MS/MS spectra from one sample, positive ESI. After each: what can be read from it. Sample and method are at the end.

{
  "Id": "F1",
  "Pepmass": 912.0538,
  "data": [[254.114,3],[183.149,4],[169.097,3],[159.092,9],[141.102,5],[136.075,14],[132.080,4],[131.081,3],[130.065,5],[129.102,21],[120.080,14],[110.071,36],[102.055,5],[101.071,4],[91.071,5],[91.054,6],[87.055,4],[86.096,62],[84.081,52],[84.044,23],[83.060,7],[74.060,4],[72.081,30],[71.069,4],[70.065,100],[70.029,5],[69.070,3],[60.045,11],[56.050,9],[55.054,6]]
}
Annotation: By mass alone: 159.092 C10H11N2+, 136.075 C8H10NO+, 130.065 C9H8N+, 129.102 C6H13N2O+, 120.080 C8H10N+, 110.071 C5H8N3+, 91.054 C7H7+, 86.096 C5H12N+, 84.081 C5H10N+, 84.044 C4H6NO+, 83.060 C4H7N2+, 72.081 C4H10N+, 70.065 C4H8N+, 60.045 C2H6NO+, 56.050 C3H6N+, 55.054 C4H7+. Eluted at 4.9 min.

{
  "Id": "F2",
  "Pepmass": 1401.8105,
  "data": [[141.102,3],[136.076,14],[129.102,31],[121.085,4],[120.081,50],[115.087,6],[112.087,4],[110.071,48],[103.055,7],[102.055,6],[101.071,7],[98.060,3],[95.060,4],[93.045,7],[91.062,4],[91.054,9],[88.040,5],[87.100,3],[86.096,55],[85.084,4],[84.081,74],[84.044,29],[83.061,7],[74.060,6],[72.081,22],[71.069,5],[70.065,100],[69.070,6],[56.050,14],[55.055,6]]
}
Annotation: By mass alone: 136.076 C8H10NO+, 129.102 C6H13N2O+, 120.081 C8H10N+, 115.087 C5H11N2O+, 110.071 C5H8N3+, 103.055 C8H7+, 102.055 C4H8NO2+, 101.071 C4H9N2O+, 93.045 C5H5N2+, 91.054 C7H7+, 86.096 C5H12N+, 84.081 C5H10N+, 84.044 C4H6NO+, 83.061 C4H7N2+, 74.060 C3H8NO+, 72.081 C4H10N+, 70.065 C4H8N+, 69.070 C5H9+, 56.050 C3H6N+, 55.055 C4H7+. Eluted at 4.9 min.

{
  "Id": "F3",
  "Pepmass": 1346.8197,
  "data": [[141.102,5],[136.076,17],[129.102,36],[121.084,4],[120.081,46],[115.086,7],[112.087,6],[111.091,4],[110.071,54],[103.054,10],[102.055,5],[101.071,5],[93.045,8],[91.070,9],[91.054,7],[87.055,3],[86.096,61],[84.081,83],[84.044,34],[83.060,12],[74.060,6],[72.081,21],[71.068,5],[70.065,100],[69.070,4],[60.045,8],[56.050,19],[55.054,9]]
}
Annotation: By mass alone: 136.076 C8H10NO+, 129.102 C6H13N2O+, 120.081 C8H10N+, 115.086 C5H11N2O+, 112.087 C5H10N3+, 110.071 C5H8N3+, 103.054 C8H7+, 93.045 C5H5N2+, 91.054 C7H7+, 86.096 C5H12N+, 84.081 C5H10N+, 84.044 C4H6NO+, 83.060 C4H7N2+, 74.060 C3H8NO+, 72.081 C4H10N+, 70.065 C4H8N+, 60.045 C2H6NO+, 56.050 C3H6N+, 55.054 C4H7+. Eluted at 4.9 min.

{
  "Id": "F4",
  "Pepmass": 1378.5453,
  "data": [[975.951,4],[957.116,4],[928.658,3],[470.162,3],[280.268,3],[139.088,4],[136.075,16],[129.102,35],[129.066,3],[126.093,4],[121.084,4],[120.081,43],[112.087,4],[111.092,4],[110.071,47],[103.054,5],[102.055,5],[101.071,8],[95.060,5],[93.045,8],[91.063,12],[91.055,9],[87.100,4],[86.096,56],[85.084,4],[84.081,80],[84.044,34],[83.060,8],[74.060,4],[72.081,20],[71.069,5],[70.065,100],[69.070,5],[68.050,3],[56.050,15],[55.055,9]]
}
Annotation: By mass alone: 136.075 C8H10NO+, 129.102 C6H13N2O+, 120.081 C8H10N+, 110.071 C5H8N3+, 103.054 C8H7+, 101.071 C4H9N2O+, 93.045 C5H5N2+, 91.055 C7H7+, 86.096 C5H12N+, 84.081 C5H10N+, 84.044 C4H6NO+, 83.060 C4H7N2+, 72.081 C4H10N+, 70.065 C4H8N+, 69.070 C5H9+, 56.050 C3H6N+, 55.055 C4H7+. Eluted at 4.9 min.

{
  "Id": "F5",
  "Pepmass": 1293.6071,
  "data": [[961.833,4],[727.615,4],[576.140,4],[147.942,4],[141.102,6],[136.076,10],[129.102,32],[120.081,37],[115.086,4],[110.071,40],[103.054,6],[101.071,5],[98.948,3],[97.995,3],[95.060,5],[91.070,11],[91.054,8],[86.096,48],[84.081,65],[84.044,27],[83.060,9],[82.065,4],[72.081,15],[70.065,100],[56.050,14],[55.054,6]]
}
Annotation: By mass alone: 141.102 C7H13N2O+, 136.076 C8H10NO+, 129.102 C6H13N2O+, 120.081 C8H10N+, 110.071 C5H8N3+, 103.054 C8H7+, 95.060 C5H7N2+, 91.054 C7H7+, 86.096 C5H12N+, 84.081 C5H10N+, 84.044 C4H6NO+, 83.060 C4H7N2+, 72.081 C4H10N+, 70.065 C4H8N+, 56.050 C3H6N+, 55.054 C4H7+. Eluted at 4.9 min.

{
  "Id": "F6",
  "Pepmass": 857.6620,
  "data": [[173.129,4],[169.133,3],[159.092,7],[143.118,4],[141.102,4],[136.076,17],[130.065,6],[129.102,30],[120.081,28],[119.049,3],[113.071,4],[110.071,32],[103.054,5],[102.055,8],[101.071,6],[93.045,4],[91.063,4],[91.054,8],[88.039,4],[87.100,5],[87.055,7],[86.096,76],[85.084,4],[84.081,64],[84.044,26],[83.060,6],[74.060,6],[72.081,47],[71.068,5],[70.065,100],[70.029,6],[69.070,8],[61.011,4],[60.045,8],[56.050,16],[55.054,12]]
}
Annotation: By mass alone: 159.092 C10H11N2+, 136.076 C8H10NO+, 130.065 C9H8N+, 129.102 C6H13N2O+, 120.081 C8H10N+, 110.071 C5H8N3+, 102.055 C4H8NO2+, 101.071 C4H9N2O+, 91.054 C7H7+, 87.055 C3H7N2O+, 86.096 C5H12N+, 84.081 C5H10N+, 84.044 C4H6NO+, 83.060 C4H7N2+, 74.060 C3H8NO+, 72.081 C4H10N+, 70.065 C4H8N+, 70.029 C3H4NO+, 69.070 C5H9+, 60.045 C2H6NO+, 56.050 C3H6N+, 55.054 C4H7+. Eluted at 4.9 min.

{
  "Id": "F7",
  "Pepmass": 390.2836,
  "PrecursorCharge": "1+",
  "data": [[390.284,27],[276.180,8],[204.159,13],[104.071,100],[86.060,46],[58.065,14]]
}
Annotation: Tentative composition C20H40NO6+. A better scan would help confirm this. Eluted at 4.9 min.
Fragment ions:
390.284: C20H40NO6+ precursor
276.180: C13H26NO5+
204.159: C10H22NO3+
104.071: C4H10NO2+
86.060: C4H8NO+
58.065: C3H8N+

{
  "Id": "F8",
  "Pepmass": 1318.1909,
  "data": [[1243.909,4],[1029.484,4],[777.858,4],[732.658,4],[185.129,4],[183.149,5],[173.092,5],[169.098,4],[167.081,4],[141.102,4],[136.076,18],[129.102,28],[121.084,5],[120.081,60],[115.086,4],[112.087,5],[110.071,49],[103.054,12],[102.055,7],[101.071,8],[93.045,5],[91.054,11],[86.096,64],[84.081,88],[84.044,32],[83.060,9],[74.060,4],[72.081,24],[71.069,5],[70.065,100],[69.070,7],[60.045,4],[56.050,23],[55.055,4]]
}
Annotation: By mass alone: 173.092 C7H13N2O3+, 136.076 C8H10NO+, 129.102 C6H13N2O+, 120.081 C8H10N+, 110.071 C5H8N3+, 103.054 C8H7+, 102.055 C4H8NO2+, 101.071 C4H9N2O+, 91.054 C7H7+, 86.096 C5H12N+, 84.081 C5H10N+, 84.044 C4H6NO+, 83.060 C4H7N2+, 72.081 C4H10N+, 70.065 C4H8N+, 69.070 C5H9+, 56.050 C3H6N+. Eluted at 4.9 min.

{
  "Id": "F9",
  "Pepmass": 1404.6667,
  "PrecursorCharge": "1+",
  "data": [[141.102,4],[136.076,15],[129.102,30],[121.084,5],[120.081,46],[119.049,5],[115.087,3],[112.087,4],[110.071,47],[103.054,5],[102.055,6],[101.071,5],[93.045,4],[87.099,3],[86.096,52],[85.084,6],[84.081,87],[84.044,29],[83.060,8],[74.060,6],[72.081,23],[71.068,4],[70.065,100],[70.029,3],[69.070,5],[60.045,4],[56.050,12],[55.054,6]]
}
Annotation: By mass alone: 136.076 C8H10NO+, 129.102 C6H13N2O+, 120.081 C8H10N+, 110.071 C5H8N3+, 103.054 C8H7+, 102.055 C4H8NO2+, 86.096 C5H12N+, 84.081 C5H10N+, 84.044 C4H6NO+, 83.060 C4H7N2+, 74.060 C3H8NO+, 72.081 C4H10N+, 70.065 C4H8N+, 69.070 C5H9+, 56.050 C3H6N+, 55.054 C4H7+. Eluted at 4.9 min.

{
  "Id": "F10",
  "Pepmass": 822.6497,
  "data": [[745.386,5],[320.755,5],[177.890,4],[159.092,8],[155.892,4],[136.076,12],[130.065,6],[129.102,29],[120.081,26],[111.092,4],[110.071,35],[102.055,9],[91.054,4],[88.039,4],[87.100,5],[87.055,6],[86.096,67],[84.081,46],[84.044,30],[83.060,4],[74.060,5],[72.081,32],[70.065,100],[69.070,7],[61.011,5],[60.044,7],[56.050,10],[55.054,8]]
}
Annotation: By mass alone: 159.092 C10H11N2+, 136.076 C8H10NO+, 130.065 C9H8N+, 129.102 C6H13N2O+, 120.081 C8H10N+, 110.071 C5H8N3+, 102.055 C4H8NO2+, 87.055 C3H7N2O+, 86.096 C5H12N+, 84.081 C5H10N+, 84.044 C4H6NO+, 72.081 C4H10N+, 70.065 C4H8N+, 69.070 C5H9+, 60.044 C2H6NO+, 56.050 C3H6N+, 55.054 C4H7+. Eluted at 4.9 min.

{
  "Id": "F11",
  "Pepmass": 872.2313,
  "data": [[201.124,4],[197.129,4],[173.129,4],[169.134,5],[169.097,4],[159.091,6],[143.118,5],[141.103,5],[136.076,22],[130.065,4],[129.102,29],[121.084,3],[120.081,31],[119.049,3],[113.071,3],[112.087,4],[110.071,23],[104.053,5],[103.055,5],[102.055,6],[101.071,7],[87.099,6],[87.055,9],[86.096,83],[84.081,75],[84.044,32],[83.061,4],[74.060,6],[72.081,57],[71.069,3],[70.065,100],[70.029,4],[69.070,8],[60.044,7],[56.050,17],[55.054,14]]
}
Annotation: By mass alone: 159.091 C10H11N2+, 136.076 C8H10NO+, 129.102 C6H13N2O+, 120.081 C8H10N+, 110.071 C5H8N3+, 102.055 C4H8NO2+, 101.071 C4H9N2O+, 87.055 C3H7N2O+, 86.096 C5H12N+, 84.081 C5H10N+, 84.044 C4H6NO+, 74.060 C3H8NO+, 72.081 C4H10N+, 70.065 C4H8N+, 69.070 C5H9+, 60.044 C2H6NO+, 56.050 C3H6N+, 55.054 C4H7+. Eluted at 4.9 min.

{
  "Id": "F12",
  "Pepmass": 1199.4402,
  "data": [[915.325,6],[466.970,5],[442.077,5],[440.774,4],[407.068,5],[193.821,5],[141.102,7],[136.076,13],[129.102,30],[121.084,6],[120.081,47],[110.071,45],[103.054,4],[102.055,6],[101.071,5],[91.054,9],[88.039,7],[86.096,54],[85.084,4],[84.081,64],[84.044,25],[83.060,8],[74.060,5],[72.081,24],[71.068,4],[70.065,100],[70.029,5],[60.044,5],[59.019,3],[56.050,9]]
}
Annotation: By mass alone: 141.102 C7H13N2O+, 136.076 C8H10NO+, 129.102 C6H13N2O+, 120.081 C8H10N+, 110.071 C5H8N3+, 102.055 C4H8NO2+, 91.054 C7H7+, 88.039 C3H6NO2+, 86.096 C5H12N+, 84.081 C5H10N+, 84.044 C4H6NO+, 83.060 C4H7N2+, 72.081 C4H10N+, 70.065 C4H8N+, 56.050 C3H6N+. Eluted at 4.9 min.

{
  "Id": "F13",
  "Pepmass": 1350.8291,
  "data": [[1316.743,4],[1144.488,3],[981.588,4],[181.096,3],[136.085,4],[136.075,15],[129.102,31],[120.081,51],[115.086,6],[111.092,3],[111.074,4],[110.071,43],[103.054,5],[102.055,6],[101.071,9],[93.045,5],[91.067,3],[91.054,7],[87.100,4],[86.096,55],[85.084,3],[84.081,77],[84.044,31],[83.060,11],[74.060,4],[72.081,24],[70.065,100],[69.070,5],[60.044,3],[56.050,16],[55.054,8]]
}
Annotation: By mass alone: 136.075 C8H10NO+, 129.102 C6H13N2O+, 120.081 C8H10N+, 115.086 C5H11N2O+, 110.071 C5H8N3+, 103.054 C8H7+, 102.055 C4H8NO2+, 101.071 C4H9N2O+, 93.045 C5H5N2+, 91.054 C7H7+, 86.096 C5H12N+, 84.081 C5H10N+, 84.044 C4H6NO+, 83.060 C4H7N2+, 72.081 C4H10N+, 70.065 C4H8N+, 69.070 C5H9+, 56.050 C3H6N+, 55.054 C4H7+. Eluted at 4.9 min.

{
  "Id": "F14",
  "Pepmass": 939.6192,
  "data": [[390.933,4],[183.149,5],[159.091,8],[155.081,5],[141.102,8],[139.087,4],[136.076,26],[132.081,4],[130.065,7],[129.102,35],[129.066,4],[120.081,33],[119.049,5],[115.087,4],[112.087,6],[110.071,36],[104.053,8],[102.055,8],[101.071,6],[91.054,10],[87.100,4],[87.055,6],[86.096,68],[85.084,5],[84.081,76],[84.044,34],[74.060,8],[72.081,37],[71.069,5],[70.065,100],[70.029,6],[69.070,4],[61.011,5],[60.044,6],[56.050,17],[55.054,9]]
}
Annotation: By mass alone: 159.091 C10H11N2+, 141.102 C7H13N2O+, 136.076 C8H10NO+, 130.065 C9H8N+, 129.102 C6H13N2O+, 120.081 C8H10N+, 112.087 C5H10N3+, 110.071 C5H8N3+, 102.055 C4H8NO2+, 101.071 C4H9N2O+, 91.054 C7H7+, 87.055 C3H7N2O+, 86.096 C5H12N+, 84.081 C5H10N+, 84.044 C4H6NO+, 74.060 C3H8NO+, 72.081 C4H10N+, 70.065 C4H8N+, 70.029 C3H4NO+, 60.044 C2H6NO+, 56.050 C3H6N+, 55.054 C4H7+. Eluted at 4.9 min.

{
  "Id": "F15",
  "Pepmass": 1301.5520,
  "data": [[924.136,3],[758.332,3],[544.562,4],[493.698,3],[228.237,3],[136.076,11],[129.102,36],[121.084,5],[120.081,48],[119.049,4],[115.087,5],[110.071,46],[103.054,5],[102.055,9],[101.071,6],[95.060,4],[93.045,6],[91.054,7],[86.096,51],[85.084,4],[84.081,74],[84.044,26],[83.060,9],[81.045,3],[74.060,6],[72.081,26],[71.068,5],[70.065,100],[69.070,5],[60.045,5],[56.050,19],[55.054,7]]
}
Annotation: By mass alone: 136.076 C8H10NO+, 129.102 C6H13N2O+, 120.081 C8H10N+, 115.087 C5H11N2O+, 110.071 C5H8N3+, 103.054 C8H7+, 102.055 C4H8NO2+, 101.071 C4H9N2O+, 93.045 C5H5N2+, 91.054 C7H7+, 86.096 C5H12N+, 84.081 C5H10N+, 84.044 C4H6NO+, 83.060 C4H7N2+, 74.060 C3H8NO+, 72.081 C4H10N+, 70.065 C4H8N+, 56.050 C3H6N+, 55.054 C4H7+. Eluted at 4.9 min.

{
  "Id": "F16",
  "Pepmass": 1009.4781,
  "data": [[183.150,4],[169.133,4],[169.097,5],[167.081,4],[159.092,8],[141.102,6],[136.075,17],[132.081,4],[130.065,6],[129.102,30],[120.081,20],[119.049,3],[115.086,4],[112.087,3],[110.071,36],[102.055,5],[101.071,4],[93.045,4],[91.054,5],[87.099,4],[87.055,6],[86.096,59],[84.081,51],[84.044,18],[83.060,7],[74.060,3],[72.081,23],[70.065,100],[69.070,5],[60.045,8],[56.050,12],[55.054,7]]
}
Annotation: By mass alone: 159.092 C10H11N2+, 141.102 C7H13N2O+, 136.075 C8H10NO+, 130.065 C9H8N+, 129.102 C6H13N2O+, 120.081 C8H10N+, 110.071 C5H8N3+, 102.055 C4H8NO2+, 87.055 C3H7N2O+, 86.096 C5H12N+, 84.081 C5H10N+, 84.044 C4H6NO+, 83.060 C4H7N2+, 72.081 C4H10N+, 70.065 C4H8N+, 60.045 C2H6NO+, 56.050 C3H6N+, 55.054 C4H7+. Eluted at 4.9 min.

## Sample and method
Source: Mus musculus
Instrument: Q Exactive
Preparation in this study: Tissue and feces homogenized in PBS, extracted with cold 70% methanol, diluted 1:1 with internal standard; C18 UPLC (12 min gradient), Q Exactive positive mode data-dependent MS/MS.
This injection: material: cecum; extract: 70% methanol
Dataset: BAAT knockout mouse metabolome
Keywords: Mouse, bile acid, BAAT
Accession: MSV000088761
